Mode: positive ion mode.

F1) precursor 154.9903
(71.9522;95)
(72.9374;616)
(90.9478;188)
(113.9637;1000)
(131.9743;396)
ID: Likely inorganic or metal-containing ion. Eluted at 3.6 min.

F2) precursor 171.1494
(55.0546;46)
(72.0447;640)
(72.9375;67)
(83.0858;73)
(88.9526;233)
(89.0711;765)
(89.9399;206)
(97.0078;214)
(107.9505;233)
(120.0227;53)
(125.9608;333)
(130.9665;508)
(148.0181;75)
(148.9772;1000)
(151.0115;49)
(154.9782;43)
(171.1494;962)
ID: Ion formula probably C9H19N2O+. Some main peaks are unassigned, so the spectrum may be mixed. Eluted at 3.8 min.

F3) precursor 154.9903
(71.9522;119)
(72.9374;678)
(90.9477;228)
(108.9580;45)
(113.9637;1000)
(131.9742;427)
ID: Likely inorganic or metal-containing ion. Eluted at 3.8 min.

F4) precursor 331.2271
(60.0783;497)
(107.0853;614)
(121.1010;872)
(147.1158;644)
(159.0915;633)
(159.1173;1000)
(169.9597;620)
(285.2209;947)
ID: Ion formula probably C21H31O3+. Eluted at 3.8 min.
Chance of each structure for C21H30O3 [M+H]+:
- C=C1C(=O)C2(C)CCC3C1(CCC1C(C)(C(=O)O)CCCC13C)C2, p=11%
- COC(=O)C1CC2C3CC=C4CCCCC4(C)C3CCC2(C)C1=O, p=3%
- other, p=86%
Peak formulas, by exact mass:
- m/z 107.0853 C8H11+
- m/z 121.1010 C9H13+
- m/z 159.1173 C12H15+
- m/z 285.2209 C20H29O+

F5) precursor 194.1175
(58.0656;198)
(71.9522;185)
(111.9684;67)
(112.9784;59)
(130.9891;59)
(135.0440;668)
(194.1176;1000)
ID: Likely formula C11H16NO2 ([M]+, ion C11H16NO2+). Eluted at 3.7 min.
Chance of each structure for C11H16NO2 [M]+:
- (4-carboxyphenyl)methyl-trimethylazanium, C[N+](C)(C)Cc1ccc(C(=O)O)cc1, p=48%
- (3-carboxyphenyl)methyl-trimethylazanium, C[N+](C)(C)Cc1cccc(C(=O)O)c1, p=3%
- other, p=49%
Peak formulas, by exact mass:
- m/z 58.0656 C3H8N+
- m/z 135.0440 C8H7O2+
- m/z 194.1176 C11H16NO2+ precursor

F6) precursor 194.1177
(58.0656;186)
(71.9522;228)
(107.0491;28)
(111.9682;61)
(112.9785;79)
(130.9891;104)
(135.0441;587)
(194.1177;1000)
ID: Likely formula C11H16NO2 ([M]+, ion C11H16NO2+). Eluted at 3.9 min.
Chance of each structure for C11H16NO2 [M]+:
- (4-carboxyphenyl)methyl-trimethylazanium, C[N+](C)(C)Cc1ccc(C(=O)O)cc1, p=48%
- (3-carboxyphenyl)methyl-trimethylazanium, C[N+](C)(C)Cc1cccc(C(=O)O)c1, p=3%
- other, p=49%
Peak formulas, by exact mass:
- m/z 58.0656 C3H8N+
- m/z 107.0491 C7H7O+
- m/z 135.0441 C8H7O2+
- m/z 194.1177 C11H16NO2+ precursor

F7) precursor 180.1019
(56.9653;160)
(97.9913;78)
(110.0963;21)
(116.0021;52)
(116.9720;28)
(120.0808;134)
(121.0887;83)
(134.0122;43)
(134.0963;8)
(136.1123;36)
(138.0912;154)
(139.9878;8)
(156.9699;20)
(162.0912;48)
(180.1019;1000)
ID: Ion formula C10H14NO2+; adduct and structure open. Eluted at 3.7 min.
Peak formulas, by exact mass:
- m/z 110.0963 C7H12N+
- m/z 120.0808 C8H10N+
- m/z 121.0887 C8H11N+•
- m/z 134.0963 C9H12N+
- m/z 136.1123 C9H14N+
- m/z 138.0912 C8H12NO+
- m/z 162.0912 C10H12NO+
- m/z 180.1019 C10H14NO2+ precursor

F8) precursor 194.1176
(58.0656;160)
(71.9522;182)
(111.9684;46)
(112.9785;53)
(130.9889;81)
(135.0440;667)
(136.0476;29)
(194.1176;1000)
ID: Likely formula C11H16NO2 ([M]+, ion C11H16NO2+). Eluted at 3.5 min.
Chance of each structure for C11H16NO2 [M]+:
- (4-carboxyphenyl)methyl-trimethylazanium, C[N+](C)(C)Cc1ccc(C(=O)O)cc1, p=48%
- (3-carboxyphenyl)methyl-trimethylazanium, C[N+](C)(C)Cc1cccc(C(=O)O)c1, p=3%
- other, p=49%
Peak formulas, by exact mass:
- m/z 58.0656 C3H8N+
- m/z 135.0440 C8H7O2+
- m/z 194.1176 C11H16NO2+ precursor

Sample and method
Sample origin: Rattus
Instrument: Q Exactive
Preparation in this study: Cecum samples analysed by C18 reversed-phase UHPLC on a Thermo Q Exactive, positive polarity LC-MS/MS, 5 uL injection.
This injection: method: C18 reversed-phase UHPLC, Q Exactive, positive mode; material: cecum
Study: SEED - Rat Cecum
MassIVE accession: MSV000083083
